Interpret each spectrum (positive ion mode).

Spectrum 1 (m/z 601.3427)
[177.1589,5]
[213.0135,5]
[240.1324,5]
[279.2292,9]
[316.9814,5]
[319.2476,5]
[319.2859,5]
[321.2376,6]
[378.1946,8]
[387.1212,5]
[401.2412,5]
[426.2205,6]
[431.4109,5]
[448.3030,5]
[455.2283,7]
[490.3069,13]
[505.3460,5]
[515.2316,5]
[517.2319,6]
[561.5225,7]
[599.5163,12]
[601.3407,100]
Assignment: Best ion formula, uncertain: C36H51NaO4P+. This ion alone may not settle the call. Retention time: 632 s.

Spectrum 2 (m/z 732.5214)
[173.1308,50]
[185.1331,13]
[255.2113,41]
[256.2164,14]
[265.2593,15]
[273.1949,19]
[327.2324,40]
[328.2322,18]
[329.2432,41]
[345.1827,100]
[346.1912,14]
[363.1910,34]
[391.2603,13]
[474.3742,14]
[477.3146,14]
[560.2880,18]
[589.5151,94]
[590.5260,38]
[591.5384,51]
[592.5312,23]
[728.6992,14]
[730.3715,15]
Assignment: Best ion formula, uncertain: C46H70NO6+. This scan alone may not settle the call. Retention time: 626 s.

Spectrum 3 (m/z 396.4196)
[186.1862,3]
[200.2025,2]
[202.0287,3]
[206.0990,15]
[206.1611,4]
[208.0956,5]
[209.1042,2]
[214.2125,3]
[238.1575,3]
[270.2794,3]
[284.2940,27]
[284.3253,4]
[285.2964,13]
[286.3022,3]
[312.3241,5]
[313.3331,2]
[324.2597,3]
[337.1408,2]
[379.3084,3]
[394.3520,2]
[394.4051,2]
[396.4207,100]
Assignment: Ion C26H54NO+, likely [M+H]+ of C26H53NO; structure open. Retention time: 620 s.

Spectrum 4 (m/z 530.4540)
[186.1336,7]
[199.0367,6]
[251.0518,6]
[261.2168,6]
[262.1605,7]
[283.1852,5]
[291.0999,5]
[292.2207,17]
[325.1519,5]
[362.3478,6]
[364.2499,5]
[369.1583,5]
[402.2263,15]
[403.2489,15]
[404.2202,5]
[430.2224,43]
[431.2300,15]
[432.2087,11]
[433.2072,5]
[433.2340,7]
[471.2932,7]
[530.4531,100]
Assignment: Best ion formula, uncertain: C32H61NNaO3+. This ion alone may not settle the call. Retention time: 624 s.

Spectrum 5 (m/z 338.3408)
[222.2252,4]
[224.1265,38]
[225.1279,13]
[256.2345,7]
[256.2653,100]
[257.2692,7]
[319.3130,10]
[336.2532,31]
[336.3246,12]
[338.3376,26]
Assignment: The ion is C22H44NO+. This scan alone may not settle the call. Retention time: 622 s.

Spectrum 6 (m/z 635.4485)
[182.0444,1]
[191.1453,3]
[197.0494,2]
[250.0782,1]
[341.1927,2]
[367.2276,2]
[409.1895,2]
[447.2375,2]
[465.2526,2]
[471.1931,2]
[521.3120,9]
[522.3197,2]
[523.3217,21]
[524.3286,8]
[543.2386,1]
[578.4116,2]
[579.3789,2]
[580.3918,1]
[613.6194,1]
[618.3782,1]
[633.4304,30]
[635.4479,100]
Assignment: Best ion formula, uncertain: C35H64NaO8+. This ion alone may not settle the call. Retention time: 609 s.

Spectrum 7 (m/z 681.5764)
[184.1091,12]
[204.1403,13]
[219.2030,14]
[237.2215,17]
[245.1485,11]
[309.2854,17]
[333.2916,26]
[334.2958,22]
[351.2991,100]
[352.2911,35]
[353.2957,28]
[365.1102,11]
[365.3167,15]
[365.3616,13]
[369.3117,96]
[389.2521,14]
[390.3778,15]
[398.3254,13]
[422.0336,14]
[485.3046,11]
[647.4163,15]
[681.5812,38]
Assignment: Best ion formula, uncertain: C40H77N2O6+. Estimated probability 0.83. Retention time: 627 s.
Peaks: m/z 237.2215 C16H29O+; m/z 245.1485 C11H21N2O4+; m/z 334.2958 C18H40NO4+; m/z 351.2991 C21H39N2O2+; m/z 353.2957 C24H37N2+; m/z 365.3167 C22H41N2O2+; m/z 369.3117 C21H41N2O3+; m/z 398.3254 C23H44NO4+; m/z 681.5812 C40H77N2O6+ precursor
Possible structures for C40H76N2O6 [M+H]+ (probability): CCCCCCCCCCCCCC(CC(=O)NC(CCCN)C(=O)O)OC(=O)C(O)CCCCCCCCC1CC1CCCCCC 0.19; CCCCCCCCCCCCCC(CC(=O)NC(CCCN)C(=O)O)OC(=O)CC(O)CCCCCCCC1CC1CCCCCC 0.04; not listed 0.77

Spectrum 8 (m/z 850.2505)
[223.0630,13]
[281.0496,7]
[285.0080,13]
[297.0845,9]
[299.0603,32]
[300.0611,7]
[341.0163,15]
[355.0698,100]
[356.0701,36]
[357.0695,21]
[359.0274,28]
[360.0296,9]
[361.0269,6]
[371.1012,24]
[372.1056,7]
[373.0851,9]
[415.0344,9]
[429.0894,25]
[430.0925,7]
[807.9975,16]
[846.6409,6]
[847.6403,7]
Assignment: Likely siloxane background ion. Estimated probability 0.95. Retention time: 627 s.

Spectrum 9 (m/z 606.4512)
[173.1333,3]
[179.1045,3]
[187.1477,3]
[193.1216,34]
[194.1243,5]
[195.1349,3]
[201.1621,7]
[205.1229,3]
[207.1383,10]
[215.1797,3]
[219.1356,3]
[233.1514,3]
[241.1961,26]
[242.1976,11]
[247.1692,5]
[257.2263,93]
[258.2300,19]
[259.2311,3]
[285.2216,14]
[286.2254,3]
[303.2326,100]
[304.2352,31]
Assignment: Best ion formula, uncertain: C39H60NO4+. This scan alone may not settle the call. Estimated probability 0.84. Retention time: 611 s.
Peaks: m/z 193.1216 C12H17O2+; m/z 207.1383 C13H19O2+; m/z 247.1692 C16H23O2+; m/z 257.2263 C19H29+; m/z 285.2216 C20H29O+; m/z 303.2326 C20H31O2+

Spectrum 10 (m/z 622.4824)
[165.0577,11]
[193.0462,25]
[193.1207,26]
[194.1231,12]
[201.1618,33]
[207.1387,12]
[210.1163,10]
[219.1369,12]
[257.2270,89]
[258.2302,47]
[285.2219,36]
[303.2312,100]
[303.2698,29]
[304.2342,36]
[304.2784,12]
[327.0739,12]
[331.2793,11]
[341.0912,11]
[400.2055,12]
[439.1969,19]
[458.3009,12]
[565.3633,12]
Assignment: Best ion formula, uncertain: C40H64NO4+. Retention time: 620 s.

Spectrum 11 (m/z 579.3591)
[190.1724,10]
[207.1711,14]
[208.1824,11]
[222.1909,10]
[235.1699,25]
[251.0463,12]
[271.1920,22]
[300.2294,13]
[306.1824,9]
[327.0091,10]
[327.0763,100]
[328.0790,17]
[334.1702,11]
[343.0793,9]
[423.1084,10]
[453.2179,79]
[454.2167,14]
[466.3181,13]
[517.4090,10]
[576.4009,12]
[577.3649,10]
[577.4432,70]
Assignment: Best ion formula, uncertain: C36H52O4P+. Estimated probability 0.62. Retention time: 631 s.
Peaks: m/z 251.0463 C12H12O4P+; m/z 327.0763 C18H16O4P+; m/z 334.1702 C19H27O3P+•; m/z 453.2179 C27H34O4P+; m/z 466.3181 C27H47O4P+•
Possible structures for C36H51O4P [M+H]+ (probability): bis(2-nonylphenyl) phenyl phosphate, CCCCCCCCCc1ccccc1OP(=O)(Oc1ccccc1)Oc1ccccc1CCCCCCCCC 0.19; bis(4-nonylphenyl) phenyl phosphate, CCCCCCCCCc1ccc(OP(=O)(Oc2ccccc2)Oc2ccc(CCCCCCCCC)cc2)cc1 0.10; not listed 0.71

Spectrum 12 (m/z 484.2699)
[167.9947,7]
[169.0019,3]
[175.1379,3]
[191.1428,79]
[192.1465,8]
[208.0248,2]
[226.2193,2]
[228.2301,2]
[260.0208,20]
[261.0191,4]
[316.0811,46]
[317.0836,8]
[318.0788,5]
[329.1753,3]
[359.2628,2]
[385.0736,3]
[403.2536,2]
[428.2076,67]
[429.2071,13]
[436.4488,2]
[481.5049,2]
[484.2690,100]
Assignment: Ion C29H34N5O2+, likely [M+H]+ of C29H33N5O2; structure open. This scan alone may not settle the call. Estimated probability 0.71. Retention time: 612 s.
Peaks: m/z 191.1428 C13H19O+; m/z 316.0811 C17H10N5O2+; m/z 428.2076 C25H26N5O2+ (C4H8 lost); m/z 484.2690 C29H34N5O2+ precursor

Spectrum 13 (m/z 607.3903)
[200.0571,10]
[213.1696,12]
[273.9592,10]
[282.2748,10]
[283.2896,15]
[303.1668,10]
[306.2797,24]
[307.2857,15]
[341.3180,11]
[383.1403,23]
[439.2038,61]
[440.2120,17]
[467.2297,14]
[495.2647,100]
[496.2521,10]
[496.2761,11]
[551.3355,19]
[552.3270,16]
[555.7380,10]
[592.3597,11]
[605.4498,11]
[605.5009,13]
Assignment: Best ion formula, uncertain: C38H56O4P+. Estimated probability 0.81. Retention time: 636 s.
Peaks: m/z 383.1403 C22H24O4P+; m/z 439.2038 C26H32O4P+; m/z 440.2120 C26H33O4P+•; m/z 495.2647 C30H40O4P+

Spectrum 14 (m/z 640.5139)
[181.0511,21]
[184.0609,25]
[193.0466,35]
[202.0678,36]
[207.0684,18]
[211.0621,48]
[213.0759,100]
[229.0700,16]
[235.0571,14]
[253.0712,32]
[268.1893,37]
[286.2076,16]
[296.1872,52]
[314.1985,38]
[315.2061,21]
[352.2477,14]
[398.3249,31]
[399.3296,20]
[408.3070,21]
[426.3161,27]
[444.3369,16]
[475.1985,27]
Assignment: Best ion formula, uncertain: C37H70NO7+. This scan alone may not settle the call. Retention time: 618 s.

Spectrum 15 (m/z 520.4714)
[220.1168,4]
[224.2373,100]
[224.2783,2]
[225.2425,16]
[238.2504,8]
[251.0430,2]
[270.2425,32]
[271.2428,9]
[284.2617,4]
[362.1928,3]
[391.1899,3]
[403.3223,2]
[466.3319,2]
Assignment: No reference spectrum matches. Formula candidates: C33H62NO3+ (score 0.73, explains 47%). The first would be C33H61NO3 as [M+H]+. Assuming C33H62NO3+: main product ions: 271.2428 C20H31+, 270.2425 C16H32NO2+, 224.2373 C15H30N+. Retention time: 617 s.

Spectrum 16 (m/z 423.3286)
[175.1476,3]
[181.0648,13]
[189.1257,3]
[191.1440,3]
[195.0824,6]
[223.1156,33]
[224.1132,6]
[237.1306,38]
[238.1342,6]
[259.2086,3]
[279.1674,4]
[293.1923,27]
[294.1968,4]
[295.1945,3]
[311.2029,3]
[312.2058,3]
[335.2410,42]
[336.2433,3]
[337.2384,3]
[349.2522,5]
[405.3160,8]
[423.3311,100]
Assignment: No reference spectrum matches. Formula candidates: C26H47O2S+ (score 0.85, explains 56%). Assuming C26H47O2S+: fragment formulas: 335.2410 C21H35OS+, 311.2029 C18H31O2S+, 293.1923 C18H29OS+, 259.2086 C15H31OS+, 237.1306 C14H21OS+, 223.1156 C13H19OS+, 175.1476 C13H19+. Retention time: 604 s.

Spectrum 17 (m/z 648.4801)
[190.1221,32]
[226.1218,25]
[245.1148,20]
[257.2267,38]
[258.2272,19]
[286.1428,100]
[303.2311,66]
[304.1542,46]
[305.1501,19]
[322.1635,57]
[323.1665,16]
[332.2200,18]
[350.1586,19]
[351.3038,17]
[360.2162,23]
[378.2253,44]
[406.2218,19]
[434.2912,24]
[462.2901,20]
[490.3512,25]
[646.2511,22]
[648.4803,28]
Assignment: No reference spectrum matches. Formula candidates: C38H66NO7+ (score 0.12, explains 80%). Retention time: 611 s.

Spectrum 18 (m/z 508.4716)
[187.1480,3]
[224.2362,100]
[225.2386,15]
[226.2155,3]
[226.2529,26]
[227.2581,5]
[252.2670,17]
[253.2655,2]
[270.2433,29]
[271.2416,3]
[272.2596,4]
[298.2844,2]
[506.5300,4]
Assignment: Best ion formula, uncertain: C32H62NO3+. Estimated probability 0.50. Retention time: 622 s.
Peaks: m/z 224.2362 C15H30N+; m/z 226.2529 C15H32N+; m/z 270.2433 C16H32NO2+
Possible structures for C32H63NO4 [M+H-H2O]+ (probability): CCCCCCCCCCCCCCCC(=O)NC(C(=O)O)C(O)CCCCCCCCCCCCC (in silico) 0.16; not listed 0.84

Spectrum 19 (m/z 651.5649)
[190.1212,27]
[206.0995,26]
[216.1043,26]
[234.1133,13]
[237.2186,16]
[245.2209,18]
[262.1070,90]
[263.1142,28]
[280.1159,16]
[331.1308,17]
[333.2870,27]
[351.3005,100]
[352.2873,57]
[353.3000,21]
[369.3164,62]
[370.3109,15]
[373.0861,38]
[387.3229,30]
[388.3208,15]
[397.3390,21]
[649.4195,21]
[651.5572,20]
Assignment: The ion is C39H75N2O5+. This scan alone may not settle the call. Retention time: 634 s.

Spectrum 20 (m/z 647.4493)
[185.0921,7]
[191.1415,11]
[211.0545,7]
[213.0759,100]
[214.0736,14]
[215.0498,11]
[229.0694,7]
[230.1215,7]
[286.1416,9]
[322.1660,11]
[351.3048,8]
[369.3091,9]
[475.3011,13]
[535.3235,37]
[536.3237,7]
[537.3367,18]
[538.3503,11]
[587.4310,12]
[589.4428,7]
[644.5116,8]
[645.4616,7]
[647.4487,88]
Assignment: Best ion formula, uncertain: C36H64NaO8+. This scan alone may not settle the call. Estimated probability 0.69. Retention time: 617 s.
Peaks: m/z 213.0759 C10H13O5+; m/z 229.0694 C10H13O6+; m/z 351.3048 C26H39+; m/z 475.3011 C26H44NaO6+; m/z 535.3235 C28H48NaO8+; m/z 537.3367 C28H50NaO8+; m/z 587.4310 C36H59O6+ (H5NaO2 lost); m/z 647.4487 C36H64NaO8+ precursor

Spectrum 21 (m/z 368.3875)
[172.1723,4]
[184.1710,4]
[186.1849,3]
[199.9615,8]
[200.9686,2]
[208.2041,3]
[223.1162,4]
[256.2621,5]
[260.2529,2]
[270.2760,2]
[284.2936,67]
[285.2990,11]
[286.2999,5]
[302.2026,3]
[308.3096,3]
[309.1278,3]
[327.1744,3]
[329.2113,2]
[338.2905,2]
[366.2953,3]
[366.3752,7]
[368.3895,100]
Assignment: Ion C24H50NO+, likely [M+H]+ of C24H49NO; structure open. Class: Fatty Acyls. This scan alone may not settle the call. Estimated probability 0.90. Retention time: 621 s.
Peaks: m/z 256.2621 C16H34NO+; m/z 284.2936 C18H38NO+ (C6H12 lost); m/z 368.3895 C24H50NO+ precursor

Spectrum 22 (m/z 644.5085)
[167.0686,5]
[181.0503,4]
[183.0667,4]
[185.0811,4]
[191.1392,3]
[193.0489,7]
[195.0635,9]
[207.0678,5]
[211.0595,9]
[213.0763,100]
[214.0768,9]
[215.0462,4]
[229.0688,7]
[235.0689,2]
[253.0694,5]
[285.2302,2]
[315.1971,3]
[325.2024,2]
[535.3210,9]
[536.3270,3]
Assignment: Best ion formula, uncertain: C36H70NO8+. This scan alone may not settle the call. Estimated probability 0.69. Retention time: 618 s.
Peaks: m/z 181.0503 C9H9O4+; m/z 185.0811 C9H13O4+; m/z 193.0489 C10H9O4+; m/z 211.0595 C10H11O5+; m/z 213.0763 C10H13O5+; m/z 253.0694 C12H13O6+

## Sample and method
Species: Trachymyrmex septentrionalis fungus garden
Acquired on: maXis
Extract: dichloromethane/methanol
Material: fungus garden
Method: C18 reversed phase, ESI, maXis Q-TOF
Study: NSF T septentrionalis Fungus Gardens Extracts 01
